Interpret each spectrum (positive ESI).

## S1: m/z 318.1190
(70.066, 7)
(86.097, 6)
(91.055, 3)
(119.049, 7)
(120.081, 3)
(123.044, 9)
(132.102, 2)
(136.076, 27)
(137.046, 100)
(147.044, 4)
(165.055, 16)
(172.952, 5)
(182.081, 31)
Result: Small ions: 136.076 C8H10NO+, 123.044 C7H7O2+, 86.097 C5H12N+, 70.066 C4H8N+. Commonly read as 136.076 (tyrosine immonium), though other structures fit. No confident formula. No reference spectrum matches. Elutes at 0.4 min.

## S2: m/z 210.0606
(56.966, 3)
(68.998, 10) "C3HO2+"
(72.081, 4)
(87.008, 5) "C3H3O3+"
(111.008, 10) "C5H3O3+"
(116.966, 4)
(117.988, 7)
(129.019, 100) "C5H5O4+"
(129.089, 2)
(130.982, 9)
(136.931, 10)
(137.046, 5)
(139.003, 32)
(146.019, 30)
(147.029, 49) "C5H7O5+"
(154.942, 33)
(156.998, 11)
(157.013, 41) "C6H5O5+"
(163.977, 5)
(166.915, 3)
(168.998, 8)
(172.952, 82)
(175.025, 18) "C6H7O6+"
(186.930, 6)
(186.968, 7)
(190.963, 29)
(191.935, 5)
(193.033, 6)
(195.969, 6)
(204.980, 4)
Result: The ion is C6H12NO7+. A better scan would help confirm this. Confidence 0.98. Elutes at 0.4 min.
Structure candidates for C6H8O7 [M+NH4]+, most likely first: 48% Citric acid, O=C(O)CC(O)(CC(=O)O)C(=O)O; 52% not listed

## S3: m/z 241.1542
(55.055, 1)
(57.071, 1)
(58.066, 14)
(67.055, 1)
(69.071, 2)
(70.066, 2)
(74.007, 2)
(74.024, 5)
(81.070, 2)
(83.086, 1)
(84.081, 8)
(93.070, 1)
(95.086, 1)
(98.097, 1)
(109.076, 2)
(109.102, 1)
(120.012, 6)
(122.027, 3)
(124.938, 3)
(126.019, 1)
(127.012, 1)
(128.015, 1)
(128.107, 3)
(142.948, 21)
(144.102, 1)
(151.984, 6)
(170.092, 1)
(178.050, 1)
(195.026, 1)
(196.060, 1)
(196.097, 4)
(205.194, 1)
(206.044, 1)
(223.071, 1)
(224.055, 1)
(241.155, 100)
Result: Ion formula probably C12H21N2O3+. A better scan would help confirm this. Elutes at 0.4 min.

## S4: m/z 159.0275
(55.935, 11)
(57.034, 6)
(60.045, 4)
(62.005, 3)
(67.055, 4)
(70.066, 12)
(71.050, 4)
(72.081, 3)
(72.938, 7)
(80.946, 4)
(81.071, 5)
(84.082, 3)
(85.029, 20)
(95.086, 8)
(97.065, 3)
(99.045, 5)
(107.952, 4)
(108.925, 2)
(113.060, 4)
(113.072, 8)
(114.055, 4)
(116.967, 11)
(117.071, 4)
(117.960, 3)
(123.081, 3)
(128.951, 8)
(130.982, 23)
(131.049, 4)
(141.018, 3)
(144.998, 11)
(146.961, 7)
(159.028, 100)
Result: Likely inorganic or metal-containing ion. A better scan would help confirm this. Confidence 0.78. Elutes at 0.5 min.

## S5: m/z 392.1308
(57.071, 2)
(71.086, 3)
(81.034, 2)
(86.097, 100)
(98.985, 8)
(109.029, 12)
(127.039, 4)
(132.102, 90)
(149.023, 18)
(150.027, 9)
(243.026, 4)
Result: Small ions: 109.029 C6H5O2+, 86.097 C5H12N+. Commonly read as 86.097 (leucine or isoleucine immonium), though other structures fit. No confident formula. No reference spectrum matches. Elutes at 0.5 min.

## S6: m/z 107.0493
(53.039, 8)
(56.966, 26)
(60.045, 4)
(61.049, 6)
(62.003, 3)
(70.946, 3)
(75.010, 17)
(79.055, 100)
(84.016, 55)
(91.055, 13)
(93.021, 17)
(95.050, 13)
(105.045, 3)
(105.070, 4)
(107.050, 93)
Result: The ion is C7H7O+. May be an in-source fragment. Elutes at 0.5 min.

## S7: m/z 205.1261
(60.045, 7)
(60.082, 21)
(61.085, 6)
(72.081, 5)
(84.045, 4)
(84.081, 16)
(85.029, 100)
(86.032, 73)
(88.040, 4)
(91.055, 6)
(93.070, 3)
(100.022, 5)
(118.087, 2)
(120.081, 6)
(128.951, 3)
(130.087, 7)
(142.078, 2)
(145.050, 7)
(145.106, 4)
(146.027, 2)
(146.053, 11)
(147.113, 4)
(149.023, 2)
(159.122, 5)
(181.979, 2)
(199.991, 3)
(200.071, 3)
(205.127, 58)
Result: The ion is C9H18NO4+. What was isolated is the M+1 isotope of that ion. Confidence 0.98. Elutes at 0.5 min.

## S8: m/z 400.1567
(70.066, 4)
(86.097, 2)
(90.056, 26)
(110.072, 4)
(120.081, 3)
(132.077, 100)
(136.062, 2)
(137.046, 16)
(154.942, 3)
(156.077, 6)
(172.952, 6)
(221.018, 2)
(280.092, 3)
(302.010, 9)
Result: Small ions: 156.077 C6H10N3O2+, 90.056 C3H8NO2+. No confident formula. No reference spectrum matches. Elutes at 0.5 min.

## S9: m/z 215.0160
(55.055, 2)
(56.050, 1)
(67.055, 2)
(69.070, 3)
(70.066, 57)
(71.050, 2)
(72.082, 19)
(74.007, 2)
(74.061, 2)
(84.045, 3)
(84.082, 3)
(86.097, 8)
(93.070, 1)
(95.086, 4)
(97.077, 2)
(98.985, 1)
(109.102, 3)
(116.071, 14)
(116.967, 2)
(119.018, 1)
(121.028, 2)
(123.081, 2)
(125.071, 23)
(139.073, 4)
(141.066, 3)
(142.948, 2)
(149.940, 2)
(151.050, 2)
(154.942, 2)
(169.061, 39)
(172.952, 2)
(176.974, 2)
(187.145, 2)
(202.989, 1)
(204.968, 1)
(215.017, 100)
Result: No confident formula. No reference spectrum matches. Elutes at 0.5 min.

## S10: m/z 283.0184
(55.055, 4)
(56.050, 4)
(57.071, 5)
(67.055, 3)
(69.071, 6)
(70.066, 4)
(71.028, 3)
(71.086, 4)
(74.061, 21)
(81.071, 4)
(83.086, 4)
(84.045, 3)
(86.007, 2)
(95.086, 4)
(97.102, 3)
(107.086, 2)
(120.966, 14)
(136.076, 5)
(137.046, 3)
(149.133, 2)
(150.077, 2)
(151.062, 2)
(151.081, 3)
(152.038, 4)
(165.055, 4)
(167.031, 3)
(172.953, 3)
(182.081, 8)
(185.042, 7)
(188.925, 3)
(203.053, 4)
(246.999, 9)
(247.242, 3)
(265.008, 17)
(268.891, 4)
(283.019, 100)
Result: Precursor loses 2 H2O to 246.999, HPO3 to 203.053, H3PO4 to 185.042, C6H10O5 to 120.966. Small ions: 81.071 C6H9+, 74.061 C3H8NO+, 71.086 C5H11+, 70.066 C4H8N+, 69.071 C5H9+, 67.055 C5H7+, 57.071 C4H9+, 56.050 C3H6N+, 55.055 C4H7+. Commonly read as 70.066 (proline immonium), though other structures fit. No confident formula. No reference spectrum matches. Elutes at 0.5 min.

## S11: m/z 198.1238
(60.082, 25) "C3H10N+"
(68.050, 6) "C4H6N+"
(70.076, 4)
(70.079, 2)
(86.097, 3)
(95.061, 100) "C5H7N2+"
(110.072, 2)
(111.056, 2)
(137.046, 2)
(139.016, 4)
(154.134, 37) "C8H16N3+"
(172.953, 3)
(174.986, 6)
(198.125, 16) "precursor"
Result: [M+H]+ of C9H15N3O2; best candidate, uncertain: Hercynine, C[N+](C)(C)C(Cc1cnc[nH]1)C(=O)[O-]. Confidence 0.69. Elutes at 0.5 min.
Structure candidates for C9H15N3O2 [M+H]+, most likely first: 69% Hercynine, C[N+](C)(C)C(Cc1cnc[nH]1)C(=O)[O-]; 31% not listed

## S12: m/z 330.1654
(55.055, 4) "C4H7+"
(60.045, 3)
(70.066, 100) "C4H8N+"
(72.081, 42) "C4H10N+"
(86.097, 5) "C5H12N+"
(88.040, 8) "C3H6NO2+"
(116.071, 64) "C5H10NO2+"
(118.087, 9) "C5H12NO2+"
(120.081, 3)
(125.071, 7) "C6H9N2O+"
(127.033, 3)
(129.102, 2)
(136.062, 7) "C4H10NO4+"
(163.986, 2)
(164.930, 13)
(169.098, 2)
(171.076, 4)
(172.953, 4)
(185.092, 19) "C8H13N2O3+"
(187.108, 5) "C8H15N2O3+"
(196.061, 7) "C9H10NO4+"
(204.903, 2)
(213.087, 16) "C9H13N2O4+"
(215.102, 7)
(215.140, 16) "C10H19N2O3+"
(225.123, 5)
(231.098, 7) "C9H15N2O5+"
(295.128, 3)
(312.153, 2)
(330.167, 15) "precursor"
Result: [M+H]+ of C14H23N3O6; probably Val-Asp-Pro, CC(C)C(N)C(=O)NC(CC(=O)O)C(=O)N1CCCC1C(=O)O or a near isomer. Likely class: Carboxylic acids and derivatives. Confidence 0.76. Elutes at 0.5 min.
Structure candidates for C14H23N3O6 [M+H]+, most likely first: 76% Val-Asp-Pro, CC(C)C(N)C(=O)NC(CC(=O)O)C(=O)N1CCCC1C(=O)O; 24% not listed

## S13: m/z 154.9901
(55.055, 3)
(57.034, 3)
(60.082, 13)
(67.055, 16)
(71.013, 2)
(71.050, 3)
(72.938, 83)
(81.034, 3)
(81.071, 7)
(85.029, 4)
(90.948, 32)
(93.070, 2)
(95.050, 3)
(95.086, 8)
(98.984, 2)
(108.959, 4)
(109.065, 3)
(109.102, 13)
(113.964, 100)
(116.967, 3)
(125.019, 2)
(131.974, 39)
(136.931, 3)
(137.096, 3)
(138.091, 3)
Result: Likely inorganic or metal-containing ion. Confidence 0.80. Elutes at 0.5 min.

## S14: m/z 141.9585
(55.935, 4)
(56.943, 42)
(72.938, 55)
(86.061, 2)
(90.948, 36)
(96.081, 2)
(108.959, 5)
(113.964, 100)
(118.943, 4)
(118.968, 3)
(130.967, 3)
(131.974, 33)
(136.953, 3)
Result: Likely inorganic or metal-containing ion. Confidence 0.80. Elutes at 0.5 min.

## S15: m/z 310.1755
(55.019, 3)
(56.050, 4)
(60.045, 5) "C2H6NO+"
(68.050, 4)
(70.066, 100) "C4H8N+"
(83.061, 5) "C4H7N2+"
(84.045, 11) "C4H6NO+"
(95.061, 4)
(97.029, 4) "C5H5O2+"
(98.061, 15) "C5H8NO+"
(103.039, 6) "C4H7O3+"
(116.071, 15) "C5H10NO2+"
(120.081, 7) "C8H10N+"
(121.029, 21) "C7H5O2+"
(123.044, 4) "C7H7O2+"
(126.056, 12) "C6H8NO2+"
(130.050, 4)
(136.076, 8) "C8H10NO+"
(150.055, 5) "C8H8NO2+"
(167.034, 11) "C8H7O4+"
(172.952, 5)
(188.925, 4)
(195.113, 9) "C10H15N2O2+"
(196.061, 5) "C9H10NO4+"
(197.045, 8)
(213.123, 50) "C10H17N2O3+"
(215.056, 3)
(232.081, 5)
(250.881, 5)
(256.082, 4)
(264.122, 5)
(268.890, 10)
(274.092, 27)
(292.130, 5)
(293.113, 6)
(310.176, 51) "precursor"
Result: [M+H]+ of C15H23N3O4; probably Pro-Pro-Pro, O=C(O)C1CCCN1C(=O)C1CCCN1C(=O)C1CCCN1 or a near isomer. Confidence 0.72. Elutes at 0.6 min.
Structure candidates for C15H23N3O4 [M+H]+, most likely first: 72% Pro-Pro-Pro, O=C(O)C1CCCN1C(=O)C1CCCN1C(=O)C1CCCN1; 28% not listed

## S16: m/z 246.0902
(60.082, 46) "C3H10N+"
(67.042, 69)
(69.071, 3)
(69.922, 5)
(72.081, 3)
(84.045, 2)
(84.081, 4) "C5H10N+"
(86.097, 13) "C5H12N+"
(87.056, 3)
(98.006, 13) "C4H4NS+"
(125.017, 75) "C5H5N2S+"
(126.025, 5)
(143.028, 100) "C5H7N2OS+"
(143.118, 4) "C7H15N2O+"
(166.086, 3)
(184.091, 8) "C8H14N3S+"
(192.964, 3)
(200.127, 2)
(202.101, 85) "C8H16N3OS+"
(212.092, 3)
(222.971, 5)
(229.119, 2)
(246.091, 66) "precursor"
Result: [M]+ of C9H16N3O3S; a weak lead is C[N+](C)(C)C(Cc1cnc(SO)[nH]1)C(=O)O or something close to it. Confidence 0.51. Elutes at 0.6 min.
Structure candidates, most likely first: 27% C[N+](C)(C)C(C(=O)[O-])C(O)c1c[nH]c(=S)[nH]1 as [M+H]+; 21% C[N+](C)(C)C(Cc1cnc(SO)[nH]1)C(=O)O as [M]+; 52% not listed

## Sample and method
Organism: Mus musculus
Acquired on: Q Exactive Plus
Preparation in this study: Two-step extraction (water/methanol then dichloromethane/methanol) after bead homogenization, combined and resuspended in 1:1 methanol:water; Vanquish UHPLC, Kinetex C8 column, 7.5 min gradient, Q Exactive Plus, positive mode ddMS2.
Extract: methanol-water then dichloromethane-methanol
Treatment: influenza A virus infection
Health: influenza
Material: lung tissue
Latitude and longitude as deposited: 35.19 N, 97.44 W
Method: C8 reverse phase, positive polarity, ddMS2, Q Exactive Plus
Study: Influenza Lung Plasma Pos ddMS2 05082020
